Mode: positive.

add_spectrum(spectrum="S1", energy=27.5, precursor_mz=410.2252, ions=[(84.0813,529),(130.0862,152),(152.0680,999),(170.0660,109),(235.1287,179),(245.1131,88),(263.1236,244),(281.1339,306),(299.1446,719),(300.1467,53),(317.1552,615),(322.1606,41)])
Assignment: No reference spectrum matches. Formula: undetermined. By mass alone: 130.0862 C6H12NO2+, 84.0813 C5H10N+. Possible markers: 84.0813 (lysine or pipecolate immonium).

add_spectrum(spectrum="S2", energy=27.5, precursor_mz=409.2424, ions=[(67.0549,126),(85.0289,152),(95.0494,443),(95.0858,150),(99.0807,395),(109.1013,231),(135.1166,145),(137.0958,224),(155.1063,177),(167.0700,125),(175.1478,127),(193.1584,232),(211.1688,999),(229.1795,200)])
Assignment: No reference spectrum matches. Formula: undetermined. Mass differences fit C6H12O6 to 229.1795. By mass alone: 135.1166 C10H15+, 109.1013 C8H13+, 99.0807 C6H11O+, 95.0858 C7H11+, 95.0494 C6H7O+, 85.0289 C4H5O2+, 67.0549 C5H7+.

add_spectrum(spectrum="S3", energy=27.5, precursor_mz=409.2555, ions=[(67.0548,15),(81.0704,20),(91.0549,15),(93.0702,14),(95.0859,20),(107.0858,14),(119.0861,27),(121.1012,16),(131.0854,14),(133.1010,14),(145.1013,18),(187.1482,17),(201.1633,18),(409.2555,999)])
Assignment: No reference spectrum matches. Formula: undetermined. By mass alone: 145.1013 C11H13+, 133.1010 C10H13+, 131.0854 C10H11+, 121.1012 C9H13+, 119.0861 C9H11+, 107.0858 C8H11+, 95.0859 C7H11+, 93.0702 C7H9+, 91.0549 C7H7+, 81.0704 C6H9+, 67.0548 C5H7+. Possible markers: 91.0549 (benzyl or tropylium).

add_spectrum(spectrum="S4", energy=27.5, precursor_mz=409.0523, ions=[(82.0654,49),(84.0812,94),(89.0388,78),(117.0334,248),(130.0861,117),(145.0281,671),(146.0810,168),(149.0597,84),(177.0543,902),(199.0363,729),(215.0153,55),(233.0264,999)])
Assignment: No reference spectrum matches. Tentative formulas, best first: C17H17N2O6S2+ 0.27. By mass alone: 146.0810 C6H12NO3+, 130.0861 C6H12NO2+, 89.0388 C7H5+, 84.0812 C5H10N+.

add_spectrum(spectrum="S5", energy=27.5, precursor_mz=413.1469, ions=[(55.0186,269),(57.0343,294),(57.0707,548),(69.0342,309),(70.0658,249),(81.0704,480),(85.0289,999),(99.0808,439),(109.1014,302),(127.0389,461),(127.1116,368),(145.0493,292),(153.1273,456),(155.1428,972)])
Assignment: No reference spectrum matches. Formula: undetermined. By mass alone: 153.1273 C10H17O+, 127.1116 C8H15O+, 127.0389 C6H7O3+, 109.1014 C8H13+, 99.0808 C6H11O+, 85.0289 C4H5O2+, 81.0704 C6H9+, 70.0658 C4H8N+, 69.0342 C4H5O+. Possible markers: 70.0658 (proline immonium).

add_spectrum(spectrum="S6", energy=27.5, precursor_mz=409.2730, ions=[(79.0548,328,"C6H7+"),(81.0704,449,"C6H9+"),(91.0546,449,"C7H7+"),(93.0703,699,"C7H9+"),(95.0496,567,"C6H7O+"),(95.0859,367,"C7H11+"),(105.0701,999,"C8H9+"),(107.0857,329,"C8H11+"),(119.0856,657,"C9H11+"),(145.1010,480,"C11H13+"),(147.1167,427,"C11H15+"),(165.0908,307,"C10H13O2+"),(221.1532,742,"C14H21O2+"),(409.2721,620,"precursor")])
Assignment: Likely formula C27H36O3 ([M+H]+, ion C27H37O3+).
Structure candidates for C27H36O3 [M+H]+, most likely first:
  Apo-10'-violaxanthal, CC(C=CC=O)=CC=CC=C(C)C=CC=C(C)C=CC12OC1(C)CC(O)CC2(C)C, p=0.23
  CC(C=CC=O)=CC=CC=C(C)C=CC=C(C)C1C=C2C(C)(C)CC(O)CC2(C)O1 (in silico), p=0.05
  CC(=O)CCCC(C)(C)C(=O)C=CC(C)=CC=CC(C)=CC=CC=C(C)C=CC=O, p=0.03
  not listed, p=0.69

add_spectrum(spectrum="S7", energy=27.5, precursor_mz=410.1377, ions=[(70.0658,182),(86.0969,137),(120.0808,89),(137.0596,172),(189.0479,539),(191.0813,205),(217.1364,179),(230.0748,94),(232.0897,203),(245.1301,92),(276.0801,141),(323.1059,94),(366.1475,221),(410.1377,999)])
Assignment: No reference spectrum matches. Tentative formulas, best first: C18H24N3O6S+ 0.68. If right, neutral C18H23N3O6S, [M+H]+. Under C18H24N3O6S+: fragments: 366.1475 C17H24N3O4S+, 323.1059 C15H19N2O4S+, 276.0801 C13H14N3O2S+, 232.0897 C12H14N3S+, 230.0748 C12H12N3S+, 191.0813 C10H11N2O2+, 189.0479 C10H9N2S+, 137.0596 C8H9O2+, 120.0808 C8H10N+, 86.0969 C5H12N+, 70.0658 C4H8N+. Mass differences fit C6H12O6 to 230.0748.

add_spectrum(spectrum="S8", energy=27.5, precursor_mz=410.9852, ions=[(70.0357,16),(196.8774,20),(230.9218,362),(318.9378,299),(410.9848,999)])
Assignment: Likely inorganic or metal-containing ion.

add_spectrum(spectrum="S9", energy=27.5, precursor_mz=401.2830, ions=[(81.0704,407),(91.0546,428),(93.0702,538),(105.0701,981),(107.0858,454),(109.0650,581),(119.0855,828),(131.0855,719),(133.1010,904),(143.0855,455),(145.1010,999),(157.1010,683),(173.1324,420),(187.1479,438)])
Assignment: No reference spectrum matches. Tentative formulas, best first: C29H37O+ 0.89. Under C29H37O+: fragment formulas: 187.1479 C14H19+, 173.1324 C13H17+, 157.1010 C12H13+, 145.1010 C11H13+, 143.0855 C11H11+, 133.1010 C10H13+, 131.0855 C10H11+, 119.0855 C9H11+, 109.0650 C7H9O+, 107.0858 C8H11+, 105.0701 C8H9+, 93.0702 C7H9+, 91.0546 C7H7+, 81.0704 C6H9+.

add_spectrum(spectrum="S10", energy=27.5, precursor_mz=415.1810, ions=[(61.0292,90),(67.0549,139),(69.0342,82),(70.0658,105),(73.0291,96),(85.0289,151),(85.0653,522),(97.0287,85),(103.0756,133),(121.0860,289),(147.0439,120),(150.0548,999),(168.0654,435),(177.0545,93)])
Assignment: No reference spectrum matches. Formula: undetermined. By mass alone: 121.0860 C5H13O3+, 103.0756 C5H11O2+, 97.0287 C5H5O2+, 85.0653 C5H9O+, 85.0289 C4H5O2+, 73.0291 C3H5O2+, 70.0658 C4H8N+, 67.0549 C5H7+.

add_spectrum(spectrum="S11", energy=27.5, precursor_mz=409.1599, ions=[(72.0814,109,"C4H10N+"),(94.0655,177,"C6H8N+"),(122.0601,351,"C7H8NO+"),(140.0705,385,"C7H10NO2+"),(154.0497,999,"C7H8NO3+"),(154.0856,136,"C8H12NO2+"),(178.0496,555,"C9H8NO3+"),(206.0445,586,"C10H8NO4+"),(222.0396,175,"C10H8NO5+"),(238.0706,345,"C11H12NO5+"),(331.0902,102),(345.1073,339,"C17H17N2O6+"),(349.1019,129),(377.1334,273,"C18H21N2O7+")])
Assignment: Best ion formula, uncertain: C19H25N2O8+.

add_spectrum(spectrum="S12", energy=27.5, precursor_mz=405.3568, ions=[(57.0343,40,"C3H5O+"),(57.0706,999,"C4H9+"),(59.0499,574,"C3H7O+"),(71.0862,815,"C5H11+"),(85.1017,607,"C6H13+"),(99.1171,122,"C7H15+"),(113.1325,49,"C8H17+"),(117.0911,171,"C6H13O2+"),(155.1794,54,"C11H23+"),(213.2207,62,"C14H29O+"),(271.2624,56)])
Assignment: Likely formula C23H48O5 ([M+H]+, ion C23H49O5+).

add_spectrum(spectrum="S13", energy=27.5, precursor_mz=407.2549, ions=[(57.0342,41,"C3H5O+"),(57.0706,72,"C4H9+"),(71.0862,47,"C5H11+"),(95.0859,49,"C7H11+"),(112.9999,818,"CH6O4P+"),(169.0257,999,"C4H10O5P+")])
Assignment: Likely formula C20H39O6P ([M+H]+, ion C20H40O6P+). Likely class: Glycerophospholipids.
Structure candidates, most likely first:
  CCCCCCCCCCCCCCCC(=O)OCC1COP(=O)(OC)O1 as [M+H]+ (in silico), p=0.16
  CCCCCCCCCCCCCCCC(=O)OCC(O)COP(=O)(O)OC as [M+H-H2O]+, p=0.09
  not listed, p=0.75

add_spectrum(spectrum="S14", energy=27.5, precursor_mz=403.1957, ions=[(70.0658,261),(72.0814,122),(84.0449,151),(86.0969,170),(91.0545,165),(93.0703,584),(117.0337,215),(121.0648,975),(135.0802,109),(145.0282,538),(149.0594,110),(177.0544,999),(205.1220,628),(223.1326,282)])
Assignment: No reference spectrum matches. Formula: undetermined. Mass differences fit C6H12O6 to 223.1326. By mass alone: 121.0648 C8H9O+, 93.0703 C7H9+, 91.0545 C7H7+, 86.0969 C5H12N+, 84.0449 C4H6NO+, 72.0814 C4H10N+, 70.0658 C4H8N+. Possible markers: 91.0545 (benzyl or tropylium), 86.0969 (leucine or isoleucine immonium), 84.0449 (glutamate or glutamine fragment).

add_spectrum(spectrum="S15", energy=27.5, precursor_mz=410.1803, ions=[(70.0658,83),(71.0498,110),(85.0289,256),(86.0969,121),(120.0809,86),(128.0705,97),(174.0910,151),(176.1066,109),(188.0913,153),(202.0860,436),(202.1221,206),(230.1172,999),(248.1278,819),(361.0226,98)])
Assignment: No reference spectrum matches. Tentative formulas, best first: C20H28NO8+ 0.77. Under C20H28NO8+: fragments: 248.1278 C14H18NO3+, 230.1172 C14H16NO2+, 202.1221 C13H16NO+, 202.0860 C12H12NO2+, 188.0913 C8H14NO4+, 176.1066 C11H14NO+, 174.0910 C11H12NO+, 85.0289 C4H5O2+, 71.0498 C4H7O+. Mass differences fit C6H10O5 to 248.1278, C6H12O6 to 230.1172.

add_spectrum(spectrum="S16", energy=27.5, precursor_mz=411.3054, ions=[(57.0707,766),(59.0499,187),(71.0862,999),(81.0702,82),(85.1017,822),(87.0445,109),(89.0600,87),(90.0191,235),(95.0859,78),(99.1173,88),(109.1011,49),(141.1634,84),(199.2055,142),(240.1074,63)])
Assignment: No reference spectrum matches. Formula: undetermined. By mass alone: 141.1634 C10H21+, 99.1173 C7H15+, 95.0859 C7H11+, 89.0600 C4H9O2+, 87.0445 C4H7O2+, 85.1017 C6H13+, 81.0702 C6H9+, 71.0862 C5H11+.

add_spectrum(spectrum="S17", energy=27.5, precursor_mz=405.2627, ions=[(55.0550,157,"C4H7+"),(67.0549,174,"C5H7+"),(69.0706,159,"C5H9+"),(79.0548,165,"C6H7+"),(81.0704,203,"C6H9+"),(91.0547,176,"C7H7+"),(93.0703,166,"C7H9+"),(95.0860,185,"C7H11+"),(105.0701,154,"C8H9+"),(113.0000,898),(169.0259,999),(369.2416,163,"C24H33O3+"),(387.2521,166,"C24H35O4+"),(405.2631,325,"precursor")])
Assignment: Likely formula C24H36O5 ([M+H]+, ion C24H37O5+).

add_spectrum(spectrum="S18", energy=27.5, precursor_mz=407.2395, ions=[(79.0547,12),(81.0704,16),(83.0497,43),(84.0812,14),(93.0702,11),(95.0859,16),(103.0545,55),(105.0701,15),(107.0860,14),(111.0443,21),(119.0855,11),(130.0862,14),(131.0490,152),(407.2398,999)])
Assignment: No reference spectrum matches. Tentative formulas, best first: C21H36NaO6+ 0.11. By mass alone: 130.0862 C6H12NO2+, 119.0855 C9H11+, 111.0443 C6H7O2+, 107.0860 C8H11+, 105.0701 C8H9+, 103.0545 C8H7+, 95.0859 C7H11+, 93.0702 C7H9+, 84.0812 C5H10N+, 83.0497 C5H7O+, 81.0704 C6H9+, 79.0547 C6H7+.

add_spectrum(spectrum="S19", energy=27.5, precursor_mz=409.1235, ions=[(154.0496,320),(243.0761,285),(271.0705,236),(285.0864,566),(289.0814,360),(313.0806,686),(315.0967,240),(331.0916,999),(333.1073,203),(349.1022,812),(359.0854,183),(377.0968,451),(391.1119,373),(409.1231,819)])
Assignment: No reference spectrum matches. Formula: undetermined.

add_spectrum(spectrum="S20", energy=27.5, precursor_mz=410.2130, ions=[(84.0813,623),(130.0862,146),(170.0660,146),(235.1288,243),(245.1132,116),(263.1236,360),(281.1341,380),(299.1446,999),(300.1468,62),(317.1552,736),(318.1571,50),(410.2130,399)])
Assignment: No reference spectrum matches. Tentative formulas, best first: C16H32N3O9+ 0.55. Under C16H32N3O9+: assigned ions: 317.1552 C10H25N2O9+, 299.1446 C10H23N2O8+, 281.1341 C10H21N2O7+, 263.1236 C10H19N2O6+, 245.1132 C10H17N2O5+, 235.1288 C9H19N2O5+, 170.0660 C4H12NO6+, 130.0862 C6H12NO2+, 84.0813 C5H10N+.

add_spectrum(spectrum="S21", energy=27.5, precursor_mz=408.3314, ions=[(57.0707,999,"C4H9+"),(59.0499,325,"C3H7O+"),(71.0862,994,"C5H11+"),(73.0291,386,"C3H5O2+"),(85.1017,919,"C6H13+"),(99.1173,118,"C7H15+"),(113.0000,424),(117.0912,100,"C6H13O2+"),(141.1632,93,"C10H21+"),(147.1166,56,"C11H15+"),(169.0259,429),(170.0295,118),(199.2056,185,"C13H27O+"),(257.2480,131,"C16H33O2+")])
Assignment: Likely formula C21H42O6 ([M+NH4]+, ion C21H46NO6+).
Structure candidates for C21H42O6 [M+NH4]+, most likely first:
  2-[2-[2-(2-dodecoxyethoxy)ethoxy]ethoxy]ethyl formate, CCCCCCCCCCCCOCCOCCOCCOCCOC=O, p=0.15
  not listed, p=0.85

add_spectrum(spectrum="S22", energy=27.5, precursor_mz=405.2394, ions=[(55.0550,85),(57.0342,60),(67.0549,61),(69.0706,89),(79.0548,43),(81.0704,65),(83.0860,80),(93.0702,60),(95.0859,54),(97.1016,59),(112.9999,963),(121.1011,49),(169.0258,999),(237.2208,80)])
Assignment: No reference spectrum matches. Tentative formulas, best first: C20H38O6P+ 0.34. By mass alone: 97.1016 C7H13+, 95.0859 C7H11+, 93.0702 C7H9+, 83.0860 C6H11+, 81.0704 C6H9+, 69.0706 C5H9+, 67.0549 C5H7+.

add_spectrum(spectrum="S23", energy=27.5, precursor_mz=413.3618, ions=[(55.0550,349,"C4H7+"),(57.0343,112,"C3H5O+"),(57.0707,321,"C4H9+"),(67.0549,148,"C5H7+"),(69.0706,492,"C5H9+"),(71.0862,223,"C5H11+"),(81.0704,208,"C6H9+"),(83.0860,309,"C6H11+"),(85.1016,124,"C6H13+"),(95.0859,176,"C7H11+"),(97.1014,194,"C7H13+"),(321.3147,119,"C22H41O+"),(395.3523,135,"C25H47O3+"),(413.3621,999,"precursor")])
Assignment: Composition C25H49O4+; not identified further.

add_spectrum(spectrum="S24", energy=27.5, precursor_mz=401.1796, ions=[(81.0705,262,"C6H9+"),(85.0289,409,"C4H5O2+"),(93.0703,369,"C7H9+"),(107.0494,286,"C7H7O+"),(107.0857,465,"C8H11+"),(127.0390,251,"C6H7O3+"),(135.1167,248,"C10H15+"),(167.0701,892,"C9H11O3+"),(217.0855,343,"C13H13O3+"),(261.1482,282,"C16H21O3+"),(315.0855,887),(330.1090,999),(351.1225,253),(383.1475,734)])
Assignment: Best ion formula, uncertain: C19H29O9+.

add_spectrum(spectrum="S25", energy=27.5, precursor_mz=411.1279, ions=[(85.0289,233,"C4H5O2+"),(99.0444,157,"C5H7O2+"),(103.0392,232,"C4H7O3+"),(109.0286,137,"C6H5O2+"),(127.0389,229,"C6H7O3+"),(139.0388,155,"C7H7O3+"),(145.0493,204,"C6H9O4+"),(147.0438,141,"C9H7O2+"),(177.0544,305,"C10H9O3+"),(203.0698,232,"C12H11O3+"),(231.0647,340,"C13H11O4+"),(249.0754,999,"C13H13O5+"),(267.0861,153,"C13H15O6+"),(325.1390,182)])
Assignment: Best ion formula, uncertain: C19H23O10+.

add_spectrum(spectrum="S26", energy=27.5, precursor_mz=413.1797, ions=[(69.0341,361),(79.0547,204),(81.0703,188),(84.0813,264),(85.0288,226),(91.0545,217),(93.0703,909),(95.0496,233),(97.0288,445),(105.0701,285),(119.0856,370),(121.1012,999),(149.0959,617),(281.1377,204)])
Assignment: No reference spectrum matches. Formula: undetermined. Mass differences fit C5H8O4 to 281.1377. By mass alone: 149.0959 C10H13O+, 121.1012 C9H13+, 119.0856 C9H11+, 105.0701 C8H9+, 97.0288 C5H5O2+, 95.0496 C6H7O+, 93.0703 C7H9+, 91.0545 C7H7+, 85.0288 C4H5O2+, 84.0813 C5H10N+, 81.0703 C6H9+, 79.0547 C6H7+, 69.0341 C4H5O+. Possible markers: 91.0545 (benzyl or tropylium), 84.0813 (lysine or pipecolate immonium).

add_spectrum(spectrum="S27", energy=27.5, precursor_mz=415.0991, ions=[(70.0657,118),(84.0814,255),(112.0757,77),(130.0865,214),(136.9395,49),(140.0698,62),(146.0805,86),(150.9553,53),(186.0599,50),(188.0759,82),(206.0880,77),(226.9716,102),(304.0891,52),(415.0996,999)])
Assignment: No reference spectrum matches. Formula: undetermined. By mass alone: 130.0865 C6H12NO2+, 112.0757 C6H10NO+, 84.0814 C5H10N+, 70.0657 C4H8N+. Possible markers: 84.0814 (lysine or pipecolate immonium), 70.0657 (proline immonium).

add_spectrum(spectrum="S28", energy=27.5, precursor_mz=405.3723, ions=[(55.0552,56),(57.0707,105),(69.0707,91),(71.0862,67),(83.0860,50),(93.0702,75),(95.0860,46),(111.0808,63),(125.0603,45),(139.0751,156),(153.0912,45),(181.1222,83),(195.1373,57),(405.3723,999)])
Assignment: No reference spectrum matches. Formula: undetermined. By mass alone: 125.0603 C7H9O2+, 111.0808 C7H11O+, 95.0860 C7H11+, 93.0702 C7H9+, 83.0860 C6H11+, 71.0862 C5H11+.

add_spectrum(spectrum="S29", energy=27.5, precursor_mz=406.2945, ions=[(55.0550,312,"C4H7+"),(74.0242,162,"C2H4NO2+"),(82.0656,999,"C5H8N+"),(100.0760,144,"C5H10NO+"),(128.0705,931,"C6H10NO2+"),(146.0808,80,"C6H12NO3+"),(406.2943,226,"precursor")])
Assignment: Likely formula C24H39NO4 ([M+H]+, ion C24H40NO4+). Likely class: Carboxylic acids and derivatives.

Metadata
Species named by the depositors: Pithecellobium dulce
Mass spectrometer: Q Exactive
Data set: Reference metabolome of Pithecellobium dulce, several tissues, redundant spectra removed
